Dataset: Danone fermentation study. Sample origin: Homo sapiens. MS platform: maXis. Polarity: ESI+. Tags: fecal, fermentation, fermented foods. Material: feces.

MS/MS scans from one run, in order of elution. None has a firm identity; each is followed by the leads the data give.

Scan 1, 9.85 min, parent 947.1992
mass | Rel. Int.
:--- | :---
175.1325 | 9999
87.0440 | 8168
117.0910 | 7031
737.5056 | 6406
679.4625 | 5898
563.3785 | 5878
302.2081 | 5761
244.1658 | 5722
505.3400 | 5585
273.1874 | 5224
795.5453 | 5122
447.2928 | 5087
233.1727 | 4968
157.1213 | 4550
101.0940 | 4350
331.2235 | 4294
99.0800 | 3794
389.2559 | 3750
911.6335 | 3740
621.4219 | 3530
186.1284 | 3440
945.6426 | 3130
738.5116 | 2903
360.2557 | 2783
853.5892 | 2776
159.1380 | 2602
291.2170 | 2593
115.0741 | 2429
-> Small ions: 159.1380 C9H19O2+, 117.0910 C6H13O2+, 87.0440 C4H7O2+.

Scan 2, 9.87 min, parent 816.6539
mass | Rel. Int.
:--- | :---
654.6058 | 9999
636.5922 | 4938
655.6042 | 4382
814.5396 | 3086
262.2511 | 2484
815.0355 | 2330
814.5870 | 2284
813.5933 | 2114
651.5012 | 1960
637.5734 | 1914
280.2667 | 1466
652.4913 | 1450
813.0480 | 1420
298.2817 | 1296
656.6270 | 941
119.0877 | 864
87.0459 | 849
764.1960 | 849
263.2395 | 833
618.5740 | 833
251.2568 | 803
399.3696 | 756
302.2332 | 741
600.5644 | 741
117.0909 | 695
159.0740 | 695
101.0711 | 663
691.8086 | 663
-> Ion formula probably C46H90NO10+.

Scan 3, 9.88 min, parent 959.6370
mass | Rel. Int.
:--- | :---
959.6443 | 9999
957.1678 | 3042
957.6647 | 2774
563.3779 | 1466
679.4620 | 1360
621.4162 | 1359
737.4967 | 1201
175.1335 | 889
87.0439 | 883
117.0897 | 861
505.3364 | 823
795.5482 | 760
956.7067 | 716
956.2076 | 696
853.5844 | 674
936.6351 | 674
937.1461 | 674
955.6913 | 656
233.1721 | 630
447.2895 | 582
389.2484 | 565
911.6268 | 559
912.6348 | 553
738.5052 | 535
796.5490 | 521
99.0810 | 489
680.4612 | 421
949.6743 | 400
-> Small ions: 99.0810 C6H11O+, 87.0439 C4H7O2+.

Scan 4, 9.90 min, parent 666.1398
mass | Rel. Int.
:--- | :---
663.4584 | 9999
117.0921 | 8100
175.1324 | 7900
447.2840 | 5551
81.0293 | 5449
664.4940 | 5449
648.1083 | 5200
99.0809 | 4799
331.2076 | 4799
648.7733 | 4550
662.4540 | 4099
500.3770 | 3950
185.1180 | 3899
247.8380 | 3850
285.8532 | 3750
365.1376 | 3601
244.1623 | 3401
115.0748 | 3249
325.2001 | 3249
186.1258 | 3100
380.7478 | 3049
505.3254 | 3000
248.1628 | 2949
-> Reads as inorganic or metal-containing ion. A better scan would help confirm this.

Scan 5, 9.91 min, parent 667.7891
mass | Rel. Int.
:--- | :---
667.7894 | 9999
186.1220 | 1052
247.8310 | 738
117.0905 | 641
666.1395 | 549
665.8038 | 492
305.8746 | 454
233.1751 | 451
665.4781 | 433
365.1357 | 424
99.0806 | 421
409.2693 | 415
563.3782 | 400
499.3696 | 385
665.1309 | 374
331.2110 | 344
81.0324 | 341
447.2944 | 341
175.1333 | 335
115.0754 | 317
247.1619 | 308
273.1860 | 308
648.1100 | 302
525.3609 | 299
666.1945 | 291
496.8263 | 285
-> Reads as inorganic or metal-containing ion. A better scan would help confirm this.

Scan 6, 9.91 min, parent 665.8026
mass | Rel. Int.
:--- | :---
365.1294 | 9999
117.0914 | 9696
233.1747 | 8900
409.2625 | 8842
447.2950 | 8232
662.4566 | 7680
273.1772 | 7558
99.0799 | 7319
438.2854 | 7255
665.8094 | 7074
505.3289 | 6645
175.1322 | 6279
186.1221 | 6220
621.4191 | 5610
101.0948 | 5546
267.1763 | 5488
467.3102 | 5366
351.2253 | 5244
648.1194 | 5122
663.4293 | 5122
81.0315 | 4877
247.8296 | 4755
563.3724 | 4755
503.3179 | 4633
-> Reads as inorganic or metal-containing ion. A better scan would help confirm this.

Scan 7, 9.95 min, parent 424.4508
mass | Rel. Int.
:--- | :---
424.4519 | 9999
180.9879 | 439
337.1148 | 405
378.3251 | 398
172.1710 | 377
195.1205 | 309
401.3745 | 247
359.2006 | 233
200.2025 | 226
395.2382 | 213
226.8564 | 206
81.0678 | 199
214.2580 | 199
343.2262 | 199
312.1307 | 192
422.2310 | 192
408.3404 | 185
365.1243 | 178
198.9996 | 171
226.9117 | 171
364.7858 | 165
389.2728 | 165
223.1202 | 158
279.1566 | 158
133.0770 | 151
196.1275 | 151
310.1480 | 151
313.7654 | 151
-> Ion formula probably C28H58NO+. A better scan would help confirm this.

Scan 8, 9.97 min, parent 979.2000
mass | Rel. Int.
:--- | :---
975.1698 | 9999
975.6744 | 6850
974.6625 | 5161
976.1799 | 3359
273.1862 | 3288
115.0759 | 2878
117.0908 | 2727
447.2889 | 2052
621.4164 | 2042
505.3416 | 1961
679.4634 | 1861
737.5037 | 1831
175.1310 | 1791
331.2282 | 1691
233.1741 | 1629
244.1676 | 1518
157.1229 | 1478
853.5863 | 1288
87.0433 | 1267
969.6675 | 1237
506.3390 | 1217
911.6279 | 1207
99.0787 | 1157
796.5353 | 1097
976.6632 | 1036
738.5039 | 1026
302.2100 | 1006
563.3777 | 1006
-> Small ions: 117.0908 C6H13O2+, 115.0759 C6H11O2+, 87.0433 C4H7O2+.

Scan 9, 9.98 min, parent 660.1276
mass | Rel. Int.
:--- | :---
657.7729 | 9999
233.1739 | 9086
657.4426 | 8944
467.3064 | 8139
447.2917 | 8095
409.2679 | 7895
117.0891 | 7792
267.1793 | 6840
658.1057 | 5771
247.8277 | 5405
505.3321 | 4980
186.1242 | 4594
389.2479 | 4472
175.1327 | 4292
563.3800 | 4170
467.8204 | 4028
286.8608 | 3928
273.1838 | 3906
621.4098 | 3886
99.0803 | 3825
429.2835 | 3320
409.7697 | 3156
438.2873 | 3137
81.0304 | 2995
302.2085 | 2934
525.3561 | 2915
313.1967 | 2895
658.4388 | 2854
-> Small ions: 99.0803 C6H11O+.

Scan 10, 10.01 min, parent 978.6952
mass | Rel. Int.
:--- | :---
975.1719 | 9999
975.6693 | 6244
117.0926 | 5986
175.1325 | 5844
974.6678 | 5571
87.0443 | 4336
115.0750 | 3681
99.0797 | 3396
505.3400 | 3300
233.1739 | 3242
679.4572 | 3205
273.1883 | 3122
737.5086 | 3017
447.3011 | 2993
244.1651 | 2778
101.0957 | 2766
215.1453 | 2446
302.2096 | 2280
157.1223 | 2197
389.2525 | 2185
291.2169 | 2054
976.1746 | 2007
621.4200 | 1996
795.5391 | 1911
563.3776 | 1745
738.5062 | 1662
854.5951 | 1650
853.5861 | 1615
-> Small ions: 157.1223 C9H17O2+, 87.0443 C4H7O2+.

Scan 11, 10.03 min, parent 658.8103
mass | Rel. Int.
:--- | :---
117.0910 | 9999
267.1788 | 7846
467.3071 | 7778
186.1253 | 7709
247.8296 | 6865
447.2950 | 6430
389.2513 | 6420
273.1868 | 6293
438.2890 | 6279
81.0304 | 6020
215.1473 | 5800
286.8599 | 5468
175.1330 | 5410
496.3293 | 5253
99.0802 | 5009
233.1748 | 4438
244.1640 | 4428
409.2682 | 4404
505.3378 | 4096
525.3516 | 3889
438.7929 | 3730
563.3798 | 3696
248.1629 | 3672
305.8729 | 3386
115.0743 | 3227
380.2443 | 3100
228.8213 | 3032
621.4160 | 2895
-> Small ions: 117.0910 C6H13O2+, 99.0802 C6H11O+.

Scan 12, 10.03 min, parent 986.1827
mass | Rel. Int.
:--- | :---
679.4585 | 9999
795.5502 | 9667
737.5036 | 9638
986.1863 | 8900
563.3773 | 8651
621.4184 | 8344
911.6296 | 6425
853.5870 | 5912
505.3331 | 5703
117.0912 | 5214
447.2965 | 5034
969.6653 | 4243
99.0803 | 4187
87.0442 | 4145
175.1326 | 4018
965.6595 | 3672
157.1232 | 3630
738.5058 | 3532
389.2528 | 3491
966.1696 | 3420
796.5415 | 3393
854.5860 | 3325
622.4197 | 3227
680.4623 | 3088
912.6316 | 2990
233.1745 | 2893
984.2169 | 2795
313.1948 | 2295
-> Small ions: 117.0912 C6H13O2+, 99.0803 C6H11O+, 87.0442 C4H7O2+.

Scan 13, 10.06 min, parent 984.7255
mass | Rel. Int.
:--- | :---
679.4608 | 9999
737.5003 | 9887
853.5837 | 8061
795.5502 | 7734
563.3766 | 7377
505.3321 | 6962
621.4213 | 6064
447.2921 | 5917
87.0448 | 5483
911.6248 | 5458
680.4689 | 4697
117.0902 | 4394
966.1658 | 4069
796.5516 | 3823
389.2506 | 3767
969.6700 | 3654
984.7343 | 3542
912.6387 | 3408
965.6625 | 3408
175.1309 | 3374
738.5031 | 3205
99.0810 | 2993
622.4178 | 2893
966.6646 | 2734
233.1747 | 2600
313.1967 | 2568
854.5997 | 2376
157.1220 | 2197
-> Small ions: 157.1220 C9H17O2+, 99.0810 C6H11O+.

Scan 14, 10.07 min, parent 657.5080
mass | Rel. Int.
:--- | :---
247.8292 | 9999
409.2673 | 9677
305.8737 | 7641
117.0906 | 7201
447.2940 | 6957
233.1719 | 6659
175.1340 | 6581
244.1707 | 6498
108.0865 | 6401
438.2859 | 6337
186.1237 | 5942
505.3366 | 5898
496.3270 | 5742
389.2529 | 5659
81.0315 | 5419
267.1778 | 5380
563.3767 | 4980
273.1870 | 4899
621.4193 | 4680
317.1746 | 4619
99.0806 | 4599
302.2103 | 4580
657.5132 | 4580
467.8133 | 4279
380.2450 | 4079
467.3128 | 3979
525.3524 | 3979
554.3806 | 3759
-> Small ions: 99.0806 C6H11O+.

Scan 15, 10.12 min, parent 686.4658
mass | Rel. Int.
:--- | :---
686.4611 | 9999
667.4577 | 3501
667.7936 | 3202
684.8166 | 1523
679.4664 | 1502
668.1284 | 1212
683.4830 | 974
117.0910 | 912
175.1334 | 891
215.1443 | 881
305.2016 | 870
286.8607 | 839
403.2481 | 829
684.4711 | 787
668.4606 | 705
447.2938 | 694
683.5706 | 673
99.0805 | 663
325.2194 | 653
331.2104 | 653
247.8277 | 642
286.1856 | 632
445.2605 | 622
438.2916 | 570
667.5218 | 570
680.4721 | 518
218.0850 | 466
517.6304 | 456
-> Small ions: 117.0910 C6H13O2+, 99.0805 C6H11O+.

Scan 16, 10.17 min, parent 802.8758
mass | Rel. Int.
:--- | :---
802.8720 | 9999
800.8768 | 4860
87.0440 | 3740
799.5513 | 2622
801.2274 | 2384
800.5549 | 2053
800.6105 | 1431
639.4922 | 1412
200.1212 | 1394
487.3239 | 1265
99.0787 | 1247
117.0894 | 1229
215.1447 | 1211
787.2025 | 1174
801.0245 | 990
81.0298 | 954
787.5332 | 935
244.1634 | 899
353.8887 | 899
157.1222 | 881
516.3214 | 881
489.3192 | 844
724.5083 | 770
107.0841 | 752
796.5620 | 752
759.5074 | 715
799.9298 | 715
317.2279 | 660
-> Small ions: 157.1222 C9H17O2+, 87.0440 C4H7O2+.

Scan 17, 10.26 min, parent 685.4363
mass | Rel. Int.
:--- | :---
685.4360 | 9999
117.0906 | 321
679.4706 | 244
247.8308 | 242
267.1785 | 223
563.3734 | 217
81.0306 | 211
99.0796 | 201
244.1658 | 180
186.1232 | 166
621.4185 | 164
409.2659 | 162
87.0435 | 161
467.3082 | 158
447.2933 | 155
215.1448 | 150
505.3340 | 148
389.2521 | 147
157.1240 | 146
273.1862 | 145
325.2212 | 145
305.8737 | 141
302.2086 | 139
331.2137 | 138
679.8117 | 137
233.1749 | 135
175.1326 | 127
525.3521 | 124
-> Ion formula probably C42H63NaO4P+. Another ion of the same compound would help confirm this.

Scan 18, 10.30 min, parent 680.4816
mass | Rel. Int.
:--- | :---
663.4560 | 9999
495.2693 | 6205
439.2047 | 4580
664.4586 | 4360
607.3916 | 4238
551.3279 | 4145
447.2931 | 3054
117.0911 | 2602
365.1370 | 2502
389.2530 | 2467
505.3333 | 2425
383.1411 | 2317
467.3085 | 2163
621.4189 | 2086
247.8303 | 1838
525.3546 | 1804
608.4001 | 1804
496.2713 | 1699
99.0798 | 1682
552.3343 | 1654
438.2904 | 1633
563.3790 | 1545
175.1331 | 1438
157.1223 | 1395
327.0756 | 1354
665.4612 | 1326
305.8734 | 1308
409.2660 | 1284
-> Ion formula probably C42H67NO4P+. A better scan would help confirm this.

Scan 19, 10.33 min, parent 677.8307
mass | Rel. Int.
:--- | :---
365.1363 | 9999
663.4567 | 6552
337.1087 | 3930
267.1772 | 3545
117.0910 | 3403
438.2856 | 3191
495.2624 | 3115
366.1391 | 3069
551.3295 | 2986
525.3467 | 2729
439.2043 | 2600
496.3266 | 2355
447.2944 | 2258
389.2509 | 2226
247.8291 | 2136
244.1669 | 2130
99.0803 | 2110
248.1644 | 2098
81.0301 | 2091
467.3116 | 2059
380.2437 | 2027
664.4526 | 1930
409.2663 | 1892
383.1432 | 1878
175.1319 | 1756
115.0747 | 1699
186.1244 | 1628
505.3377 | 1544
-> Small ions: 117.0910 C6H13O2+, 99.0803 C6H11O+.
